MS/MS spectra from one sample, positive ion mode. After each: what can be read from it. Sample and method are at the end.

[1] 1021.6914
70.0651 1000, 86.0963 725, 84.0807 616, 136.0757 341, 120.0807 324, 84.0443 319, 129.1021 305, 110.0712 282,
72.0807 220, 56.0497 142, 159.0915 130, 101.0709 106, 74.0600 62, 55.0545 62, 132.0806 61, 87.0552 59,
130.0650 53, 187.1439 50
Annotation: Small ions: 159.0915 C10H11N2+, 136.0757 C8H10NO+, 132.0806 C9H10N+, 130.0650 C9H8N+, 110.0712 C5H8N3+, 101.0709 C4H9N2O+, 87.0552 C3H7N2O+, 86.0963 C5H12N+, 84.0807 C5H10N+, 84.0443 C4H6NO+, 74.0600 C3H8NO+, 72.0807 C4H10N+, 70.0651 C4H8N+, 56.0497 C3H6N+, 55.0545 C4H7+. Possible markers: 136.0757 (tyrosine immonium), 110.0712 (histidine immonium), 86.0963 (leucine or isoleucine immonium). No formula scored well. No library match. Observed at 303 s.

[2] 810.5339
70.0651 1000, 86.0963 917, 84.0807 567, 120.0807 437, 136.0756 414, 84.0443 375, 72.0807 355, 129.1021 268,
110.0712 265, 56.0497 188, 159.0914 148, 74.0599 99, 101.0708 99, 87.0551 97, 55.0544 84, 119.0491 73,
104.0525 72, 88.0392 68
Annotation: Small ions: 159.0914 C10H11N2+, 136.0756 C8H10NO+, 110.0712 C5H8N3+, 101.0708 C4H9N2O+, 88.0392 C3H6NO2+, 87.0551 C3H7N2O+, 86.0963 C5H12N+, 84.0807 C5H10N+, 84.0443 C4H6NO+, 74.0599 C3H8NO+, 72.0807 C4H10N+, 70.0651 C4H8N+, 56.0497 C3H6N+, 55.0544 C4H7+. Possible markers: 136.0756 (tyrosine immonium), 110.0712 (histidine immonium), 86.0963 (leucine or isoleucine immonium). No formula scored well. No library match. Observed at 300 s.

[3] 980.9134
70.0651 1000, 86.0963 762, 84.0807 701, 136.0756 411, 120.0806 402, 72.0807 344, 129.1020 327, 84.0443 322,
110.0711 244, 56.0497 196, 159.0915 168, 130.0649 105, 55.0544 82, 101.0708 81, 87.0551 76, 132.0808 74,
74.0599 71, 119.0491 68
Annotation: Small ions: 159.0915 C10H11N2+, 136.0756 C8H10NO+, 132.0808 C9H10N+, 130.0649 C9H8N+, 110.0711 C5H8N3+, 101.0708 C4H9N2O+, 87.0551 C3H7N2O+, 86.0963 C5H12N+, 84.0807 C5H10N+, 84.0443 C4H6NO+, 74.0599 C3H8NO+, 72.0807 C4H10N+, 70.0651 C4H8N+, 56.0497 C3H6N+, 55.0544 C4H7+. Possible markers: 159.0915 (tryptophan immonium), 136.0756 (tyrosine immonium), 110.0711 (histidine immonium). No formula scored well. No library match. Observed at 300 s.

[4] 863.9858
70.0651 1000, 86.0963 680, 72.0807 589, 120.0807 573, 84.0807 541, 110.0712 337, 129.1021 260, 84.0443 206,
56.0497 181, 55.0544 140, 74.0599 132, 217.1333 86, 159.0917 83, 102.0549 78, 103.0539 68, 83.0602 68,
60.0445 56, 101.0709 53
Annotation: Small ions: 159.0917 C10H11N2+, 110.0712 C5H8N3+, 103.0539 C8H7+, 102.0549 C4H8NO2+, 101.0709 C4H9N2O+, 86.0963 C5H12N+, 84.0807 C5H10N+, 84.0443 C4H6NO+, 83.0602 C4H7N2+, 74.0599 C3H8NO+, 72.0807 C4H10N+, 70.0651 C4H8N+, 60.0445 C2H6NO+, 56.0497 C3H6N+, 55.0544 C4H7+. Possible markers: 110.0712 (histidine immonium), 86.0963 (leucine or isoleucine immonium), 84.0807 (lysine or pipecolate immonium). No formula scored well. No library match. Observed at 301 s.

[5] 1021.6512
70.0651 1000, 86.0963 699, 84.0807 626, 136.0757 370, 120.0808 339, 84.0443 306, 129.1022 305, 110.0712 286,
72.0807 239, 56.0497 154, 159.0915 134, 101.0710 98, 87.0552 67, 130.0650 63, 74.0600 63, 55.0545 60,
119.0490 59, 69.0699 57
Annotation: Small ions: 159.0915 C10H11N2+, 136.0757 C8H10NO+, 130.0650 C9H8N+, 110.0712 C5H8N3+, 101.0710 C4H9N2O+, 87.0552 C3H7N2O+, 86.0963 C5H12N+, 84.0807 C5H10N+, 84.0443 C4H6NO+, 74.0600 C3H8NO+, 72.0807 C4H10N+, 70.0651 C4H8N+, 69.0699 C5H9+, 56.0497 C3H6N+, 55.0545 C4H7+. Possible markers: 136.0757 (tyrosine immonium), 110.0712 (histidine immonium), 86.0963 (leucine or isoleucine immonium). No formula scored well. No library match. Observed at 302 s.

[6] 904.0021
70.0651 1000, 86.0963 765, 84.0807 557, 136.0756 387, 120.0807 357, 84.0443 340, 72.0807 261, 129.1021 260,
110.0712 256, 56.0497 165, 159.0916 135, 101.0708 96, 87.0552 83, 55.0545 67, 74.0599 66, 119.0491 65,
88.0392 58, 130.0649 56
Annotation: Small ions: 159.0916 C10H11N2+, 136.0756 C8H10NO+, 130.0649 C9H8N+, 110.0712 C5H8N3+, 101.0708 C4H9N2O+, 88.0392 C3H6NO2+, 87.0552 C3H7N2O+, 86.0963 C5H12N+, 84.0807 C5H10N+, 84.0443 C4H6NO+, 74.0599 C3H8NO+, 72.0807 C4H10N+, 70.0651 C4H8N+, 56.0497 C3H6N+, 55.0545 C4H7+. Possible markers: 136.0756 (tyrosine immonium), 110.0712 (histidine immonium), 86.0963 (leucine or isoleucine immonium). No formula scored well. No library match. Observed at 302 s.

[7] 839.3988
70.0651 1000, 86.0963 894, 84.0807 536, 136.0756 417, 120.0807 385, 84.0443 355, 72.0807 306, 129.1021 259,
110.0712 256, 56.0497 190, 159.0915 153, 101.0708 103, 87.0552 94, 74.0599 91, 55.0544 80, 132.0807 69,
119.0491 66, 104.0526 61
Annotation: Small ions: 159.0915 C10H11N2+, 136.0756 C8H10NO+, 132.0807 C9H10N+, 110.0712 C5H8N3+, 101.0708 C4H9N2O+, 87.0552 C3H7N2O+, 86.0963 C5H12N+, 84.0807 C5H10N+, 84.0443 C4H6NO+, 74.0599 C3H8NO+, 72.0807 C4H10N+, 70.0651 C4H8N+, 56.0497 C3H6N+, 55.0544 C4H7+. Possible markers: 159.0915 (tryptophan immonium), 136.0756 (tyrosine immonium), 110.0712 (histidine immonium). No formula scored well. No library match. Observed at 302 s.

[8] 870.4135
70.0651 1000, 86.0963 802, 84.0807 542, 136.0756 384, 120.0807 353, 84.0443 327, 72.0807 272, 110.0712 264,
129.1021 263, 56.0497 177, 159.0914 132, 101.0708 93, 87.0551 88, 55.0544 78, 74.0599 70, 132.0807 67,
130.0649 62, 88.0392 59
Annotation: Small ions: 159.0914 C10H11N2+, 136.0756 C8H10NO+, 132.0807 C9H10N+, 130.0649 C9H8N+, 110.0712 C5H8N3+, 101.0708 C4H9N2O+, 88.0392 C3H6NO2+, 87.0551 C3H7N2O+, 86.0963 C5H12N+, 84.0807 C5H10N+, 84.0443 C4H6NO+, 74.0599 C3H8NO+, 72.0807 C4H10N+, 70.0651 C4H8N+, 56.0497 C3H6N+, 55.0544 C4H7+. Possible markers: 136.0756 (tyrosine immonium), 110.0712 (histidine immonium), 86.0963 (leucine or isoleucine immonium). No formula scored well. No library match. Observed at 300 s.

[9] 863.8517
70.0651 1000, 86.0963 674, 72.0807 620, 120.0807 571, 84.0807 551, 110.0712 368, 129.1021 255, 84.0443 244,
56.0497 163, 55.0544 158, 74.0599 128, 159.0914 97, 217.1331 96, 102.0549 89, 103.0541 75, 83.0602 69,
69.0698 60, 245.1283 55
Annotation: Small ions: 159.0914 C10H11N2+, 110.0712 C5H8N3+, 103.0541 C8H7+, 102.0549 C4H8NO2+, 86.0963 C5H12N+, 84.0807 C5H10N+, 84.0443 C4H6NO+, 83.0602 C4H7N2+, 74.0599 C3H8NO+, 72.0807 C4H10N+, 70.0651 C4H8N+, 69.0698 C5H9+, 56.0497 C3H6N+, 55.0544 C4H7+. Possible markers: 110.0712 (histidine immonium), 86.0963 (leucine or isoleucine immonium), 84.0807 (lysine or pipecolate immonium). No formula scored well. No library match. Observed at 301 s.

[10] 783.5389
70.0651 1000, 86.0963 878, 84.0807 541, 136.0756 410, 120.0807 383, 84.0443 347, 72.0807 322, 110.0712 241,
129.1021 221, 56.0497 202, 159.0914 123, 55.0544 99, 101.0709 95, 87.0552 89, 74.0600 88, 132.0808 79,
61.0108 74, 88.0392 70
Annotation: Small ions: 159.0914 C10H11N2+, 136.0756 C8H10NO+, 132.0808 C9H10N+, 110.0712 C5H8N3+, 101.0709 C4H9N2O+, 88.0392 C3H6NO2+, 87.0552 C3H7N2O+, 86.0963 C5H12N+, 84.0807 C5H10N+, 84.0443 C4H6NO+, 74.0600 C3H8NO+, 72.0807 C4H10N+, 70.0651 C4H8N+, 56.0497 C3H6N+, 55.0544 C4H7+. Possible markers: 136.0756 (tyrosine immonium), 110.0712 (histidine immonium), 86.0963 (leucine or isoleucine immonium). No formula scored well. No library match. Observed at 303 s.

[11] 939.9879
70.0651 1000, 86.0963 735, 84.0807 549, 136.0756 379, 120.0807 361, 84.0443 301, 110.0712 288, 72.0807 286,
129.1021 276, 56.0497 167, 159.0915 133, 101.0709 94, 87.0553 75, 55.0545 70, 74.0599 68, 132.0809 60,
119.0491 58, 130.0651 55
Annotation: Small ions: 159.0915 C10H11N2+, 136.0756 C8H10NO+, 132.0809 C9H10N+, 130.0651 C9H8N+, 110.0712 C5H8N3+, 101.0709 C4H9N2O+, 87.0553 C3H7N2O+, 86.0963 C5H12N+, 84.0807 C5H10N+, 84.0443 C4H6NO+, 74.0599 C3H8NO+, 72.0807 C4H10N+, 70.0651 C4H8N+, 56.0497 C3H6N+, 55.0545 C4H7+. Possible markers: 136.0756 (tyrosine immonium), 110.0712 (histidine immonium), 86.0963 (leucine or isoleucine immonium). No formula scored well. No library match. Observed at 302 s.

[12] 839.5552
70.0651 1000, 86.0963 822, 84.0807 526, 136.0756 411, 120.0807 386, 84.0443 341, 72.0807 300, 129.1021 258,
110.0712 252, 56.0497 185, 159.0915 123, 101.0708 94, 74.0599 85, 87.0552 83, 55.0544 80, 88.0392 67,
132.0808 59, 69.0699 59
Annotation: Ion formula probably C41H75N8O10+. This scan alone may not settle the call. Confidence 0.63. Observed at 302 s.
Peaks: 159.0915 C10H11N2+; 136.0756 C8H10NO+; 132.0808 C9H10N+; 110.0712 C5H8N3+; 101.0708 C4H9N2O+; 88.0392 C3H6NO2+; 87.0552 C3H7N2O+; 86.0963 C5H12N+; 84.0807 C5H10N+; 84.0443 C4H6NO+; 74.0599 C3H8NO+; 72.0807 C4H10N+; 70.0651 C4H8N+; 69.0699 C5H9+; 56.0497 C3H6N+; 55.0544 C4H7+

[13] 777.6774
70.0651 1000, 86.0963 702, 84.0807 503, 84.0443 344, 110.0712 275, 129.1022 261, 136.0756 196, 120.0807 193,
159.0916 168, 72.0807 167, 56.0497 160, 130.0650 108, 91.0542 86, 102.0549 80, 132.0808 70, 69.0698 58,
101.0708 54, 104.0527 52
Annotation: Small ions: 159.0916 C10H11N2+, 136.0756 C8H10NO+, 132.0808 C9H10N+, 130.0650 C9H8N+, 110.0712 C5H8N3+, 102.0549 C4H8NO2+, 101.0708 C4H9N2O+, 91.0542 C7H7+, 86.0963 C5H12N+, 84.0807 C5H10N+, 84.0443 C4H6NO+, 72.0807 C4H10N+, 70.0651 C4H8N+, 69.0698 C5H9+, 56.0497 C3H6N+. Possible markers: 159.0916 (tryptophan immonium), 136.0756 (tyrosine immonium), 110.0712 (histidine immonium). No formula scored well. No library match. Observed at 303 s.

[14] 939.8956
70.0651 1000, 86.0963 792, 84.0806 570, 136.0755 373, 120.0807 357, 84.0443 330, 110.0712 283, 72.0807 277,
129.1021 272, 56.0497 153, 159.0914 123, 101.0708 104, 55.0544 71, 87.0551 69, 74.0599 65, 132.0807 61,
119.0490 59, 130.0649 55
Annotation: Small ions: 159.0914 C10H11N2+, 136.0755 C8H10NO+, 132.0807 C9H10N+, 130.0649 C9H8N+, 110.0712 C5H8N3+, 101.0708 C4H9N2O+, 87.0551 C3H7N2O+, 86.0963 C5H12N+, 84.0806 C5H10N+, 84.0443 C4H6NO+, 74.0599 C3H8NO+, 72.0807 C4H10N+, 70.0651 C4H8N+, 56.0497 C3H6N+, 55.0544 C4H7+. Possible markers: 136.0755 (tyrosine immonium), 110.0712 (histidine immonium), 86.0963 (leucine or isoleucine immonium). No formula scored well. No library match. Observed at 301 s.

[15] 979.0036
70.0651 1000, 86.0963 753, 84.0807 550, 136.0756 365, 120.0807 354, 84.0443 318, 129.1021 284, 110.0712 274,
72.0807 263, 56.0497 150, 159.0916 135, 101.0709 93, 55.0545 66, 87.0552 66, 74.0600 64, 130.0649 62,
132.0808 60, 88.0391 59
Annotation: Small ions: 159.0916 C10H11N2+, 136.0756 C8H10NO+, 132.0808 C9H10N+, 130.0649 C9H8N+, 110.0712 C5H8N3+, 101.0709 C4H9N2O+, 88.0391 C3H6NO2+, 87.0552 C3H7N2O+, 86.0963 C5H12N+, 84.0807 C5H10N+, 84.0443 C4H6NO+, 74.0600 C3H8NO+, 72.0807 C4H10N+, 70.0651 C4H8N+, 56.0497 C3H6N+, 55.0545 C4H7+. Possible markers: 136.0756 (tyrosine immonium), 110.0712 (histidine immonium), 86.0963 (leucine or isoleucine immonium). No formula scored well. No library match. Observed at 303 s.

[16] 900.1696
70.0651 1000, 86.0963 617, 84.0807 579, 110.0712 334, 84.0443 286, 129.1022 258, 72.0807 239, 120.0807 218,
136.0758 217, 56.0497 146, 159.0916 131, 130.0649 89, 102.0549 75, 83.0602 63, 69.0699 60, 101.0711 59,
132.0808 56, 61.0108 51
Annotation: Small ions: 159.0916 C10H11N2+, 136.0758 C8H10NO+, 132.0808 C9H10N+, 130.0649 C9H8N+, 110.0712 C5H8N3+, 102.0549 C4H8NO2+, 101.0711 C4H9N2O+, 86.0963 C5H12N+, 84.0807 C5H10N+, 84.0443 C4H6NO+, 83.0602 C4H7N2+, 72.0807 C4H10N+, 70.0651 C4H8N+, 69.0699 C5H9+, 56.0497 C3H6N+. Possible markers: 136.0758 (tyrosine immonium), 110.0712 (histidine immonium), 86.0963 (leucine or isoleucine immonium). No formula scored well. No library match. Observed at 302 s.

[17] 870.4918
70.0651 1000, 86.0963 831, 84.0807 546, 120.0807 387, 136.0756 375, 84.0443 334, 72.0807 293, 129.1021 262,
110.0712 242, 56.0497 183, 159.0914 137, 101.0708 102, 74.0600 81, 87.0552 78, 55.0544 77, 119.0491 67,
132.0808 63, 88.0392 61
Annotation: Small ions: 159.0914 C10H11N2+, 136.0756 C8H10NO+, 132.0808 C9H10N+, 110.0712 C5H8N3+, 101.0708 C4H9N2O+, 88.0392 C3H6NO2+, 87.0552 C3H7N2O+, 86.0963 C5H12N+, 84.0807 C5H10N+, 84.0443 C4H6NO+, 74.0600 C3H8NO+, 72.0807 C4H10N+, 70.0651 C4H8N+, 56.0497 C3H6N+, 55.0544 C4H7+. Possible markers: 136.0756 (tyrosine immonium), 110.0712 (histidine immonium), 86.0963 (leucine or isoleucine immonium). No formula scored well. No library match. Observed at 302 s.

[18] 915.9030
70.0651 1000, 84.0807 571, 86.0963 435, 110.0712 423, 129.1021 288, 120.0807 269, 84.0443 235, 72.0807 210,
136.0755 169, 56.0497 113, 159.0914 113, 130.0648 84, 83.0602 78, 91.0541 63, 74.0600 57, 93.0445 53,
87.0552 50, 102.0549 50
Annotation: Small ions: 159.0914 C10H11N2+, 136.0755 C8H10NO+, 130.0648 C9H8N+, 110.0712 C5H8N3+, 93.0445 C5H5N2+, 91.0541 C7H7+, 87.0552 C3H7N2O+, 86.0963 C5H12N+, 84.0807 C5H10N+, 84.0443 C4H6NO+, 83.0602 C4H7N2+, 74.0600 C3H8NO+, 72.0807 C4H10N+, 70.0651 C4H8N+, 56.0497 C3H6N+. Possible markers: 136.0755 (tyrosine immonium), 110.0712 (histidine immonium), 86.0963 (leucine or isoleucine immonium). No formula scored well. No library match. Observed at 300 s.

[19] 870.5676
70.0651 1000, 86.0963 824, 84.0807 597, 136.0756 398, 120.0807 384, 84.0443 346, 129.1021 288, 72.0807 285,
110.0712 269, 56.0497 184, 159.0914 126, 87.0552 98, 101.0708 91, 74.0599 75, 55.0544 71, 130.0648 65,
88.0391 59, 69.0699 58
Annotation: Small ions: 159.0914 C10H11N2+, 136.0756 C8H10NO+, 130.0648 C9H8N+, 110.0712 C5H8N3+, 101.0708 C4H9N2O+, 88.0391 C3H6NO2+, 87.0552 C3H7N2O+, 86.0963 C5H12N+, 84.0807 C5H10N+, 84.0443 C4H6NO+, 74.0599 C3H8NO+, 72.0807 C4H10N+, 70.0651 C4H8N+, 69.0699 C5H9+, 56.0497 C3H6N+, 55.0544 C4H7+. Possible markers: 136.0756 (tyrosine immonium), 110.0712 (histidine immonium), 86.0963 (leucine or isoleucine immonium). No formula scored well. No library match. Observed at 301 s.

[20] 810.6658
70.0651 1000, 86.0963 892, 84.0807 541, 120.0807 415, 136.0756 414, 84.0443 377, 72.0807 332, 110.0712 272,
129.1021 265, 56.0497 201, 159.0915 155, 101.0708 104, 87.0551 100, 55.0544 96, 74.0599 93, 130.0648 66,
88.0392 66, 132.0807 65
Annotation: Small ions: 159.0915 C10H11N2+, 136.0756 C8H10NO+, 132.0807 C9H10N+, 130.0648 C9H8N+, 110.0712 C5H8N3+, 101.0708 C4H9N2O+, 88.0392 C3H6NO2+, 87.0551 C3H7N2O+, 86.0963 C5H12N+, 84.0807 C5H10N+, 84.0443 C4H6NO+, 74.0599 C3H8NO+, 72.0807 C4H10N+, 70.0651 C4H8N+, 56.0497 C3H6N+, 55.0544 C4H7+. Possible markers: 159.0915 (tryptophan immonium), 136.0756 (tyrosine immonium), 110.0712 (histidine immonium). No formula scored well. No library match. Observed at 301 s.

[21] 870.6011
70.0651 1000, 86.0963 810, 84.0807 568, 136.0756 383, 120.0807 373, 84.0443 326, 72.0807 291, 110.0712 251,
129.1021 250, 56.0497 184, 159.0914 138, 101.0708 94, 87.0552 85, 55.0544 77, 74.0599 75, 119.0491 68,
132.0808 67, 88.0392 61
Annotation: Small ions: 159.0914 C10H11N2+, 136.0756 C8H10NO+, 132.0808 C9H10N+, 110.0712 C5H8N3+, 101.0708 C4H9N2O+, 88.0392 C3H6NO2+, 87.0552 C3H7N2O+, 86.0963 C5H12N+, 84.0807 C5H10N+, 84.0443 C4H6NO+, 74.0599 C3H8NO+, 72.0807 C4H10N+, 70.0651 C4H8N+, 56.0497 C3H6N+, 55.0544 C4H7+. Possible markers: 136.0756 (tyrosine immonium), 110.0712 (histidine immonium), 86.0963 (leucine or isoleucine immonium). No formula scored well. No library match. Observed at 300 s.

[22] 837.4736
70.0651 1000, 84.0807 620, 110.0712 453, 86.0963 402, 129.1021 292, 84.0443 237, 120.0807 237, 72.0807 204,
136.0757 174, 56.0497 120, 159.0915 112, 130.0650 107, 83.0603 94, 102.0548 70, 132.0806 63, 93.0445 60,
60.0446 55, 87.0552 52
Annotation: Small ions: 159.0915 C10H11N2+, 136.0757 C8H10NO+, 132.0806 C9H10N+, 130.0650 C9H8N+, 110.0712 C5H8N3+, 102.0548 C4H8NO2+, 93.0445 C5H5N2+, 87.0552 C3H7N2O+, 86.0963 C5H12N+, 84.0807 C5H10N+, 84.0443 C4H6NO+, 83.0603 C4H7N2+, 72.0807 C4H10N+, 70.0651 C4H8N+, 60.0446 C2H6NO+, 56.0497 C3H6N+. Possible markers: 136.0757 (tyrosine immonium), 110.0712 (histidine immonium), 86.0963 (leucine or isoleucine immonium). No formula scored well. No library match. Observed at 299 s.

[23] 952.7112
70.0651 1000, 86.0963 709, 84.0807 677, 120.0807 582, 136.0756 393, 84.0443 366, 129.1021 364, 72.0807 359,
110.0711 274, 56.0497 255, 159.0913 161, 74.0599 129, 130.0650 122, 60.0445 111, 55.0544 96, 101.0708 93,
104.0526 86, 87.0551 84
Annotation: Small ions: 159.0913 C10H11N2+, 136.0756 C8H10NO+, 130.0650 C9H8N+, 110.0711 C5H8N3+, 101.0708 C4H9N2O+, 87.0551 C3H7N2O+, 86.0963 C5H12N+, 84.0807 C5H10N+, 84.0443 C4H6NO+, 74.0599 C3H8NO+, 72.0807 C4H10N+, 70.0651 C4H8N+, 60.0445 C2H6NO+, 56.0497 C3H6N+, 55.0544 C4H7+. Possible markers: 159.0913 (tryptophan immonium), 136.0756 (tyrosine immonium), 110.0711 (histidine immonium). No formula scored well. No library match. Observed at 300 s.

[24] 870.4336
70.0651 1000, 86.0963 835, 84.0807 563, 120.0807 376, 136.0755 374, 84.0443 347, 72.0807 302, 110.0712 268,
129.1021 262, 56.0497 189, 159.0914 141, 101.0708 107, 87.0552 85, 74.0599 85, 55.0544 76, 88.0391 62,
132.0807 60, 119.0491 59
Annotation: Small ions: 159.0914 C10H11N2+, 136.0755 C8H10NO+, 132.0807 C9H10N+, 110.0712 C5H8N3+, 101.0708 C4H9N2O+, 88.0391 C3H6NO2+, 87.0552 C3H7N2O+, 86.0963 C5H12N+, 84.0807 C5H10N+, 84.0443 C4H6NO+, 74.0599 C3H8NO+, 72.0807 C4H10N+, 70.0651 C4H8N+, 56.0497 C3H6N+, 55.0544 C4H7+. Possible markers: 136.0755 (tyrosine immonium), 110.0712 (histidine immonium), 86.0963 (leucine or isoleucine immonium). No formula scored well. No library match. Observed at 301 s.

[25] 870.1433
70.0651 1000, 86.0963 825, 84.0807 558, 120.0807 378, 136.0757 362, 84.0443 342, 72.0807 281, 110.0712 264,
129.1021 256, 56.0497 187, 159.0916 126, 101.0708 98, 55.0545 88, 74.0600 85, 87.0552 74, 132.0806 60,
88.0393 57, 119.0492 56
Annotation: Small ions: 159.0916 C10H11N2+, 136.0757 C8H10NO+, 132.0806 C9H10N+, 110.0712 C5H8N3+, 101.0708 C4H9N2O+, 88.0393 C3H6NO2+, 87.0552 C3H7N2O+, 86.0963 C5H12N+, 84.0807 C5H10N+, 84.0443 C4H6NO+, 74.0600 C3H8NO+, 72.0807 C4H10N+, 70.0651 C4H8N+, 56.0497 C3H6N+, 55.0545 C4H7+. Possible markers: 136.0757 (tyrosine immonium), 110.0712 (histidine immonium), 86.0963 (leucine or isoleucine immonium). No formula scored well. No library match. Observed at 303 s.

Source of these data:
Species: Mus musculus
Acquired on: Q Exactive
Study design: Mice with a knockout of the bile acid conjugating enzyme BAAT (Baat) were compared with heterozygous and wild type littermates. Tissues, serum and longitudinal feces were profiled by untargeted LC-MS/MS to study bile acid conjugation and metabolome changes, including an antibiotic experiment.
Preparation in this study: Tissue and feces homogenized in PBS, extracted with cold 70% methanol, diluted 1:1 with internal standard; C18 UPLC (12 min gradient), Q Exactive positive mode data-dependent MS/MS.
Genotype: Baat knockout
Material: liver
Extract: 70% methanol
Title: BAAT knockout mouse metabolome
Keywords: Mouse, bile acid, BAAT
